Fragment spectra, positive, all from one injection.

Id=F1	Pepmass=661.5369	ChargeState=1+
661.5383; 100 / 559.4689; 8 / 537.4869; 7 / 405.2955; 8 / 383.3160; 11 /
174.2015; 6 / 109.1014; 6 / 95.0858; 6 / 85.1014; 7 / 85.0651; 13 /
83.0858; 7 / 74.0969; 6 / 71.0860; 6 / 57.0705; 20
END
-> Best ion formula, uncertain: C39H74NaO6+. RT 472 s.

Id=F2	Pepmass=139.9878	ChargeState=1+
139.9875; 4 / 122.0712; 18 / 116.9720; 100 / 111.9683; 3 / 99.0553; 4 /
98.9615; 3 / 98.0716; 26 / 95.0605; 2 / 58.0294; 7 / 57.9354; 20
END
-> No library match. No formula scored well. RT 474 s.

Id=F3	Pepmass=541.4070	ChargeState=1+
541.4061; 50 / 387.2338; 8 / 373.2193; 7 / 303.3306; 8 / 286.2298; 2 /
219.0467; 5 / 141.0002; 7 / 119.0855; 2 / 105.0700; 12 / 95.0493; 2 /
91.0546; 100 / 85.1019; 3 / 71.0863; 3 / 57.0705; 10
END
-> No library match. No formula scored well. Fragments with one fitting formula: 105.0700 C8H9+, 91.0546 C7H7+, 57.0705 C4H9+. Commonly read as 91.0546 (benzyl or tropylium), though other structures fit. RT 474 s.

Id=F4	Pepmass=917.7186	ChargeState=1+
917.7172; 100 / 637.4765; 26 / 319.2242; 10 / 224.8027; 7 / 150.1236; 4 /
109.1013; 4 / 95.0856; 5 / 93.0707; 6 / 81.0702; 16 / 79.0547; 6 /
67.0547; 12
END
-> Best ion formula, uncertain: C57H98NaO7+. Class: Glycerolipids. Estimated probability 0.89. RT 474 s.

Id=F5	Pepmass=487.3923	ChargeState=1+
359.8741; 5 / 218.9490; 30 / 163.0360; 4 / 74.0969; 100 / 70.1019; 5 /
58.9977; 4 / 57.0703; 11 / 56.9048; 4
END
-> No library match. No formula scored well. Fragments with one fitting formula: 74.0969 C4H12N+, 57.0703 C4H9+. RT 475 s.

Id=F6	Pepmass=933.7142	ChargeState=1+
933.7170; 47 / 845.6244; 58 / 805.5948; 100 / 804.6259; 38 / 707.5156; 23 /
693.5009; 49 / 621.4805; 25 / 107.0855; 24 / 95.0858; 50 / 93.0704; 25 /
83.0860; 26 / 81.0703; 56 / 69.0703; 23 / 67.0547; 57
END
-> Peaks explained: 805.5948 C49H82NaO7+, 67.0547 C5H7+. Best ion formula, uncertain: C57H98NaO8+. RT 475 s.

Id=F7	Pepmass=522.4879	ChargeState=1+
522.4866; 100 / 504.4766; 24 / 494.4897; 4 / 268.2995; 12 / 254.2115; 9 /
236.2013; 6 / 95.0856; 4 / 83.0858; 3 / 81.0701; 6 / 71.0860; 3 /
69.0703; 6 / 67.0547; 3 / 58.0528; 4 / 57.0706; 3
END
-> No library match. No formula scored well. Fragments with one fitting formula: 95.0856 C7H11+, 83.0858 C6H11+, 81.0701 C6H9+, 69.0703 C5H9+, 67.0547 C5H7+. RT 476 s.

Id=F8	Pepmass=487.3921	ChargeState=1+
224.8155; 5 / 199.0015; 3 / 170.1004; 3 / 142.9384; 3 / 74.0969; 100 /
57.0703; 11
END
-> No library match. Tentative formulas, best first: C27H55N2O3S+ (73% of fragment height). Fragments with one fitting formula: 74.0969 C4H12N+, 57.0703 C4H9+. RT 481 s.

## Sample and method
Species: Streptomyces sp.
Acquired on: Q Exactive HF
Study: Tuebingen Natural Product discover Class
